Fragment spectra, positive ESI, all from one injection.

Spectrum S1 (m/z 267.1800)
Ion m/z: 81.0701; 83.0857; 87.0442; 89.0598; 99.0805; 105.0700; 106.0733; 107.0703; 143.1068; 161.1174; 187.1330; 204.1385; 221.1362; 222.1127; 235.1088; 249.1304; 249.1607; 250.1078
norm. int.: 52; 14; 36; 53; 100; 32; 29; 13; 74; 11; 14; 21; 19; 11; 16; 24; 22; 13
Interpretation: By mass alone: 161.1174 C8H17O3+, 107.0703 C4H11O3+, 89.0598 C4H9O2+. Possible markers: 89.0598 (polyethylene glycol unit). Tentative formulas, best first: C12H27O6+ (62% of fragment height). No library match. tR 3.8 min.

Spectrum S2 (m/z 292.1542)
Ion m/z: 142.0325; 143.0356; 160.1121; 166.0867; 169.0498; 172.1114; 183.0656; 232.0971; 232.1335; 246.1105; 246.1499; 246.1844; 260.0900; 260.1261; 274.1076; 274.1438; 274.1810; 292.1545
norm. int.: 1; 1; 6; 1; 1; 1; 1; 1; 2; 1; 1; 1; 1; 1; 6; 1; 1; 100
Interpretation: Tentative composition C16H22NO4+. A better scan would help confirm this. Confidence 0.78. tR 3.8 min.
Peak assignments: 292.1545 = precursor; 274.1438 = C16H20NO3+ loss of H2O; 246.1499 = C15H20NO2+ loss of CH2O2; 232.1335 = C14H18NO2+ loss of C2H4O2; 232.0971 = C13H14NO3+ loss of C3H8O; 183.0656 = C9H11O4+; 172.1114 = C12H14N+; 169.0498 = C8H9O4+; 166.0867 = C9H12NO2+; 160.1121 = C11H14N+

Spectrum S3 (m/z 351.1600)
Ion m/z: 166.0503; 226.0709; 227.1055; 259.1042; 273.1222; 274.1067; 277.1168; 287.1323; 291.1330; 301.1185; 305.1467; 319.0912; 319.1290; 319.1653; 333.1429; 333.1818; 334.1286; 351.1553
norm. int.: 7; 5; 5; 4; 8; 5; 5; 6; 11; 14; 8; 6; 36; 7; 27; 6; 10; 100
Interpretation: No formula scored well. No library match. tR 3.8 min.

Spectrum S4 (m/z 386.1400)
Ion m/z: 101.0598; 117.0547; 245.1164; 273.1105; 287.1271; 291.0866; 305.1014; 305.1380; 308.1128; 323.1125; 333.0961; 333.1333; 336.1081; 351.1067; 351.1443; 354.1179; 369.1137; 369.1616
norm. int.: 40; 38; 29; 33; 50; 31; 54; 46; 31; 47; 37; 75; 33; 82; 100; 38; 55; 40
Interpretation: Likely metal adduct ion. A better scan would help confirm this. Confidence 0.71. tR 3.8 min.

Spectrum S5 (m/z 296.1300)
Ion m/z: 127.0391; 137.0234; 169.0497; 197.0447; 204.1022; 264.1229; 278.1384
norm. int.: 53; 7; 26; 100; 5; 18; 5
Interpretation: By mass alone: 127.0391 C6H7O3+. No formula scored well. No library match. tR 3.8 min.

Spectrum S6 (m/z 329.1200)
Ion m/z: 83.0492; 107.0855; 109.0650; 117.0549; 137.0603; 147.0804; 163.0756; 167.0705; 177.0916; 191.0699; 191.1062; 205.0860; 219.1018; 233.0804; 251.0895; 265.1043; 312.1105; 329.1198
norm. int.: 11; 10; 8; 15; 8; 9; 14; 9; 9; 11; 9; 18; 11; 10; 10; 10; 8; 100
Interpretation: Tentative composition C13H22NaO8+. Another ion of the same compound would help confirm this. Confidence 0.60. tR 3.8 min.
Peak assignments: 329.1198 = precursor; 265.1043 = C12H18NaO5+ loss of CH2O2 + H2O; 251.0895 = C11H16NaO5+ loss of C2H6O3; 233.0804 = C13H13O4+ loss of H9NaO4; 205.0860 = C12H13O3+; 191.1062 = C12H15O2+; 191.0699 = C11H11O3+; 177.0916 = C11H13O2+; 167.0705 = C9H11O3+; 163.0756 = C10H11O2+; 147.0804 = C10H11O+; 137.0603 = C8H9O2+; 117.0549 = C5H9O3+; 109.0650 = C7H9O+; 107.0855 = C8H11+; 83.0492 = C5H7O+

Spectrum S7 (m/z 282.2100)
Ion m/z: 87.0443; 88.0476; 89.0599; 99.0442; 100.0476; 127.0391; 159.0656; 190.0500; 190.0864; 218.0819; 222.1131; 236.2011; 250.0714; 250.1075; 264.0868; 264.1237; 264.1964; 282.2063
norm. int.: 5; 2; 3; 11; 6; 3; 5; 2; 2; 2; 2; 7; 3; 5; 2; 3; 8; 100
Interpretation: No formula scored well. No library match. tR 3.8 min.

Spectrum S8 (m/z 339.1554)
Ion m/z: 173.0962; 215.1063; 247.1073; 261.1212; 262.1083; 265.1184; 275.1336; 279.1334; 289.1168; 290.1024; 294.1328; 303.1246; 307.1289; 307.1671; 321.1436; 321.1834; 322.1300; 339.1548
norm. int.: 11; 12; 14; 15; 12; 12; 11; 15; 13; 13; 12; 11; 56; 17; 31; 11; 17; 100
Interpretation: Tentative composition C16H23N2O6+. Confidence 0.54. tR 3.8 min.
Peak assignments: 339.1548 = precursor; 322.1300 = C16H20NO6+ loss of NH3; 307.1289 = C15H19N2O5+ loss of CH4O; 294.1328 = C15H20NO5+ loss of CH3NO; 290.1024 = C15H16NO5+ loss of CH7NO; 279.1334 = C14H19N2O4+ loss of C2H4O2; 265.1184 = C13H17N2O4+ loss of C3H6O2; 262.1083 = C14H16NO4+ loss of C2H7NO2; 247.1073 = C13H15N2O3+ loss of C3H8O3; 215.1063 = C14H15O2+; 173.0962 = C12H13O+
Possible structures for C16H22N2O6 [M+H]+ (probability): Pyriferine b, C=C1CCC(OC)C(=O)C1=C(O)C1(C)NC(=O)CCC(N)C(=O)O1: 0.39; not listed: 0.61

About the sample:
Source given for the study: environmental samples
MS platform: Q Exactive
Preparation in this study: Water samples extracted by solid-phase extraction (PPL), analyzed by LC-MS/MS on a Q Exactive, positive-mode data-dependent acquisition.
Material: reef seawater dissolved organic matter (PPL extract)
Extract: solid-phase extraction (PPL)
Setting: coral reef, Moorea
Dataset: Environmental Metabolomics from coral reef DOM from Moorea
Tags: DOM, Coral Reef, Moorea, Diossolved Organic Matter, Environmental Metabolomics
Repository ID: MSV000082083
